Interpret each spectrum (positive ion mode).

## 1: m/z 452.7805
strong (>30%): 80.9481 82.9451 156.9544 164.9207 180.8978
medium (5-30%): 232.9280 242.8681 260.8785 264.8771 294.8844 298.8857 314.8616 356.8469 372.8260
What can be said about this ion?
Reads as inorganic or metal-containing ion. Observed at 17 s.

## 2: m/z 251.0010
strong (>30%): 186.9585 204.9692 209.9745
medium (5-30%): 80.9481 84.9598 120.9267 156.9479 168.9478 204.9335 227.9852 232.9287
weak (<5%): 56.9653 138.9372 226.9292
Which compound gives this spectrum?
Reads as inorganic or metal-containing ion. Observed at 17 s.

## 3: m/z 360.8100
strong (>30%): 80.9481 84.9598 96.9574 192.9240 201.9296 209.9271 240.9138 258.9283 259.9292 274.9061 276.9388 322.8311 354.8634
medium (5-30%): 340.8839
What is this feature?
Reads as inorganic or metal-containing ion. Observed at 18 s.

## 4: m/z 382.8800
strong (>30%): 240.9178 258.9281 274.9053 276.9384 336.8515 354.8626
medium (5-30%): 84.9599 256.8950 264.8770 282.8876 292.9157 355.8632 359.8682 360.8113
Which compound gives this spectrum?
Reads as inorganic or metal-containing ion. Observed at 18 s.

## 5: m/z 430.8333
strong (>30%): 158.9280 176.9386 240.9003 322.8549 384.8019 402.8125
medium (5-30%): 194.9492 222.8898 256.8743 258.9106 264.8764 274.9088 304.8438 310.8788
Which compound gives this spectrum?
Reads as inorganic or metal-containing ion. Observed at 19 s.

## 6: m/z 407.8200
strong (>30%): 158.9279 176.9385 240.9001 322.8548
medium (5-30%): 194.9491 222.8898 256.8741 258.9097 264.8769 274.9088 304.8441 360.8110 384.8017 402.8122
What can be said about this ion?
Reads as inorganic or metal-containing ion. Observed at 19 s.

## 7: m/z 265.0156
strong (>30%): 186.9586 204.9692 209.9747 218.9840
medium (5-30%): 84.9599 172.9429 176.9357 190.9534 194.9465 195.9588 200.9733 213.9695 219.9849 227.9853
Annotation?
Reads as inorganic or metal-containing ion. Observed at 19 s.

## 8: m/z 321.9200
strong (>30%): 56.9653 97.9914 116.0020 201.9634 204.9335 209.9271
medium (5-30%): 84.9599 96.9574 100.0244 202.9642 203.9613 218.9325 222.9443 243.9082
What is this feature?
Reads as inorganic or metal-containing ion. Observed at 19 s.

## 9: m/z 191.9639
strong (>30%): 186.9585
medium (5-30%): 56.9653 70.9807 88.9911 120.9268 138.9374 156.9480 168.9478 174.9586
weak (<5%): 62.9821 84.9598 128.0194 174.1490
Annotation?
Reads as inorganic or metal-containing ion. Observed at 19 s.

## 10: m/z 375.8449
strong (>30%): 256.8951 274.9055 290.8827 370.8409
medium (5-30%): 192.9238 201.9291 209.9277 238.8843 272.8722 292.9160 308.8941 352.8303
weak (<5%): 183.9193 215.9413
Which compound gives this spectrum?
Reads as inorganic or metal-containing ion. Observed at 20 s.

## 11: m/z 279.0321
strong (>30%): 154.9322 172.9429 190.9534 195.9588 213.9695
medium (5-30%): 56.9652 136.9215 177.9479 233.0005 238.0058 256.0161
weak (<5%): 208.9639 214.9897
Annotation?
Reads as inorganic or metal-containing ion. Observed at 21 s.

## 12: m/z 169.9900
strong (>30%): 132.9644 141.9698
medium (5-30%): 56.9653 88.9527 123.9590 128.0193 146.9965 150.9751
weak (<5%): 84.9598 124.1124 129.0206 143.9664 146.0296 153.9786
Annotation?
Reads as inorganic or metal-containing ion. Observed at 21 s.

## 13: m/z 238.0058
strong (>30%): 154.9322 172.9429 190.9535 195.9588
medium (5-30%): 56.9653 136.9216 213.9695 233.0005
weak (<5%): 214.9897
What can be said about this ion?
Reads as inorganic or metal-containing ion. Observed at 21 s.

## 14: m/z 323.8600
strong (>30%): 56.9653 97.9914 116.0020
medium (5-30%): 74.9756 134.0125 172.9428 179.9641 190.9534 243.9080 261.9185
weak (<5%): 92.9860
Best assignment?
Reads as inorganic or metal-containing ion. Observed at 22 s.

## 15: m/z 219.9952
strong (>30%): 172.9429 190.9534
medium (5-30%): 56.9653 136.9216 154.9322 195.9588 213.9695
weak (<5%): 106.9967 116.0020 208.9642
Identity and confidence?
Reads as inorganic or metal-containing ion. Observed at 22 s.

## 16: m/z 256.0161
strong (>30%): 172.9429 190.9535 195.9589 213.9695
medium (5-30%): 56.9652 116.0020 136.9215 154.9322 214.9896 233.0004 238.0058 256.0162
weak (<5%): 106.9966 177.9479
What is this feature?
Reads as inorganic or metal-containing ion. Observed at 22 s.

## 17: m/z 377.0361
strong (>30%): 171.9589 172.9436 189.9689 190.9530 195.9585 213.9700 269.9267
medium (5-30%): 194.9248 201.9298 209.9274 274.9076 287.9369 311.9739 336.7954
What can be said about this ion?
Reads as inorganic or metal-containing ion. Observed at 23 s.

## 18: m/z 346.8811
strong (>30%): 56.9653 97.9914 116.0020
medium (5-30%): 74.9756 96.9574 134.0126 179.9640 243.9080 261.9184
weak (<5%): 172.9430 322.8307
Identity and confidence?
Reads as inorganic or metal-containing ion. Observed at 24 s.

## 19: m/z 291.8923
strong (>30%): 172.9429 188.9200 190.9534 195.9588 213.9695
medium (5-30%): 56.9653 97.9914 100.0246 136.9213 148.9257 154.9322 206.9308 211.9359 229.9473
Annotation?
Reads as inorganic or metal-containing ion. Observed at 25 s.

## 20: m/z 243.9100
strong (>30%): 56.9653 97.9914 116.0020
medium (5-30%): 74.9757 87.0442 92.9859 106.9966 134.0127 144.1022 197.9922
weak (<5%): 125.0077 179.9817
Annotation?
Formula: undetermined. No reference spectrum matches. Observed at 25 s.

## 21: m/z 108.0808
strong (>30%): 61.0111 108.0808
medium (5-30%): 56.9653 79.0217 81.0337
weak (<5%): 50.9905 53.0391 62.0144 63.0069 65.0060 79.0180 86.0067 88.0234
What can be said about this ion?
Tentative composition C7H10N+. Observed at 26 s.

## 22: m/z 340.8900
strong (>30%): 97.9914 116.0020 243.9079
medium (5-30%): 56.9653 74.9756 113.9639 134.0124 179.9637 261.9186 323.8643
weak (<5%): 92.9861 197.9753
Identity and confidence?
Reads as inorganic or metal-containing ion. Observed at 27 s.

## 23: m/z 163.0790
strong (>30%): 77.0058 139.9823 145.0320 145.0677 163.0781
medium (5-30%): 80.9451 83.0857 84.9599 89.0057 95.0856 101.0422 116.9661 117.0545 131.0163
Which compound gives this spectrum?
Neutral losses: H2O to 145.0677. Low-mass fragments fit 83.0857 C6H11+. Formula: undetermined. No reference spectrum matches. Observed at 30 s.

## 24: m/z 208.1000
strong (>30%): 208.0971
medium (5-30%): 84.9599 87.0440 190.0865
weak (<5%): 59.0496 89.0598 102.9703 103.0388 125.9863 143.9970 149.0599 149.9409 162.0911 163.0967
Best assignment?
Low-mass fragments fit 103.0388 C4H7O3+, 89.0598 C4H9O2+, 87.0440 C4H7O2+, 59.0496 C3H7O+. Formula: undetermined. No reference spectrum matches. Observed at 30 s.

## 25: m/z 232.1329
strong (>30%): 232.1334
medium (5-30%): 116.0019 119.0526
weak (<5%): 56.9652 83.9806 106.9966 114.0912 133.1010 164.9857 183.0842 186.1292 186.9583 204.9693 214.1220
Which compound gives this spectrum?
Neutral losses: H2O to 214.1220. Low-mass fragments fit 133.1010 C10H13+. Formula: undetermined. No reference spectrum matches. Observed at 34 s.

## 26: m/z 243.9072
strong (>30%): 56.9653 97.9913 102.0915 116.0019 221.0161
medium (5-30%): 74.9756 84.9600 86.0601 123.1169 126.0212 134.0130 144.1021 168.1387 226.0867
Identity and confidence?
Formula: undetermined. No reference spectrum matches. Observed at 36 s.

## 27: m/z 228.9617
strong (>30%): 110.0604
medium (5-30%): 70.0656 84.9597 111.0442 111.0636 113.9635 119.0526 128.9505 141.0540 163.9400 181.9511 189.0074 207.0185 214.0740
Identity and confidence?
Formula: undetermined. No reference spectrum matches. Observed at 36 s.

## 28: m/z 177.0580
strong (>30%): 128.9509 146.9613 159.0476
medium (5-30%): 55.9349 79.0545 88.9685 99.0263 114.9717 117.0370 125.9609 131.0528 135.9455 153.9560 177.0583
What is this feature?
C7H13O3S+; most likely C7H12O3S as [M+H]+. No structure assigned. Observed at 38 s.

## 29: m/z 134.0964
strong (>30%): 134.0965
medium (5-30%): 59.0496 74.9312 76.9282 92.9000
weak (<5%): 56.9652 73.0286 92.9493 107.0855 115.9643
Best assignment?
Tentative composition C9H12N+. A better scan would help confirm this. Observed at 40 s.

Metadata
Source given for the study: environmental samples
Acquired on: Q Exactive
Preparation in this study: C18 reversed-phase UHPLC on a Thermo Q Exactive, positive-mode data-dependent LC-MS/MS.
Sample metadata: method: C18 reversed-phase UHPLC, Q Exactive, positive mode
Data set: EMP 500 Metabolomics
Tags: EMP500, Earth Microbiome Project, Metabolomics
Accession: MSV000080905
